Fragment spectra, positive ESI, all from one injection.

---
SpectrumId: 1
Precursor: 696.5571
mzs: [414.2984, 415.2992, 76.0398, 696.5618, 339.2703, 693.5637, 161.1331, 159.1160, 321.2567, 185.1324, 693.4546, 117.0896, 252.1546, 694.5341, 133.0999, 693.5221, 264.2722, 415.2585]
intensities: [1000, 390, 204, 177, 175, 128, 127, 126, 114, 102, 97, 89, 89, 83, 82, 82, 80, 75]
ion: ["C26H40NO3+", null, "C2H6NO2+", "precursor", "C24H35O+", null, "C12H17+", "C12H15+", "C24H33+", "C14H17+", null, null, null, null, null, null, null, null]
Call: Tentative composition C44H74NO5+. Class: Steroids and steroid derivatives. RT = 9.7 min

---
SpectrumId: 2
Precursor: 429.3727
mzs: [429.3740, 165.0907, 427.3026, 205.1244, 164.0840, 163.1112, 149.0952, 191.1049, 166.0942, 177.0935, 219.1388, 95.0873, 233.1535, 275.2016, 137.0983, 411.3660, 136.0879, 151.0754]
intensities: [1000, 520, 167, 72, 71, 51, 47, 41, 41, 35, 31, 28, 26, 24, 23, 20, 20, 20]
ion: ["precursor", "C10H13O2+", null, null, "C10H12O2+•", "C11H15O+", "C10H13O+", null, null, null, "C14H19O2+", null, "C15H21O2+", "C18H27O2+", null, null, null, null]
Call: The ion is C29H49O2+. A better scan would help confirm this. RT = 9.7 min

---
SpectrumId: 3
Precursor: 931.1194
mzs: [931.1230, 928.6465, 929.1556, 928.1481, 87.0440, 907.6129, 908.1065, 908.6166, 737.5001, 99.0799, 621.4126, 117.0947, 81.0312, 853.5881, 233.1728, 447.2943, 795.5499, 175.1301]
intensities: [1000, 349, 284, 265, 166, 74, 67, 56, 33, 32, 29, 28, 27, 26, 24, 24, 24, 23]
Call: By mass alone: 87.0440 C4H7O2+. RT = 9.7 min

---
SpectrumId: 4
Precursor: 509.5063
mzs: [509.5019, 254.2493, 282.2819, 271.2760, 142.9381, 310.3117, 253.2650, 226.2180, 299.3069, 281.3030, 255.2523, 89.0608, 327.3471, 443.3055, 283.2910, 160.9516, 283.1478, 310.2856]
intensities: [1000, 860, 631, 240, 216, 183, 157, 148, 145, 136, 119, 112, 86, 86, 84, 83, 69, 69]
ion: ["precursor", "C16H32NO+", null, "C16H35N2O+", null, "C20H40NO+", "C16H33N2+", null, "C18H39N2O+", null, null, null, null, null, null, null, null, null]
Call: [M+H]+ of C32H64N2O2; a weak lead is N-[2-(tetradecanoylamino)ethyl]hexadecanamide, CCCCCCCCCCCCCCCC(=O)NCCNC(=O)CCCCCCCCCCCCC or something close to it. A better scan would help confirm this. RT = 9.7 min.
Structure candidates for C32H64N2O2 [M+H]+, most likely first: 51% N-[2-(tetradecanoylamino)ethyl]hexadecanamide, CCCCCCCCCCCCCCCC(=O)NCCNC(=O)CCCCCCCCCCCCC | 49% other

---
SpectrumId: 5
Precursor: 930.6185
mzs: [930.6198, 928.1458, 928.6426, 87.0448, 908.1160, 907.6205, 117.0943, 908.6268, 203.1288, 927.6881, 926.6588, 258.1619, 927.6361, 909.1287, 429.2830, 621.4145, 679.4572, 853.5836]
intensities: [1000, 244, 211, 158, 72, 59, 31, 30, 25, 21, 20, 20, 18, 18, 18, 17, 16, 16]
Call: By mass alone: 87.0448 C4H7O2+. RT = 9.7 min

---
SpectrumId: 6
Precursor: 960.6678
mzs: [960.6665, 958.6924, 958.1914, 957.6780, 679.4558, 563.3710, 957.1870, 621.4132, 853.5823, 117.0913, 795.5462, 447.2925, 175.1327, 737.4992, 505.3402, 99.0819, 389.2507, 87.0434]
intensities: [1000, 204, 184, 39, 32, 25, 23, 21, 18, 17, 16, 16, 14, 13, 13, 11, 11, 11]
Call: By mass alone: 117.0913 C6H13O2+, 87.0434 C4H7O2+. RT = 9.7 min

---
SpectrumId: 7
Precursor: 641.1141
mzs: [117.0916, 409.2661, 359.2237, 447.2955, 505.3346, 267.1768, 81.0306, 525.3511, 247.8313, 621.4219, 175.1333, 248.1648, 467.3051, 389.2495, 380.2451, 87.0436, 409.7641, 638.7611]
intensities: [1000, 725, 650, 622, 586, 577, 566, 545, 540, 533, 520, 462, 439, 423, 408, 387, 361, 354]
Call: Tentative composition C30H25O16+. A better scan would help confirm this. Much of the strong signal is not assigned to this ion. RT = 9.8 min

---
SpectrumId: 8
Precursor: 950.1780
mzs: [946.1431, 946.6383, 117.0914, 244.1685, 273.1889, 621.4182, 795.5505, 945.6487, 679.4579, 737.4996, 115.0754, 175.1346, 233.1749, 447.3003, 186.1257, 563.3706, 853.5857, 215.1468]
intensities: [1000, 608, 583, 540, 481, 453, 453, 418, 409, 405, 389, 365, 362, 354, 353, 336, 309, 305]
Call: By mass alone: 117.0914 C6H13O2+. RT = 9.8 min

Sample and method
Source: Homo sapiens
MS platform: maXis
Sample metadata: material: feces
Study: Danone fermentation study
Keywords: fecal, fermentation, fermented foods
Accession: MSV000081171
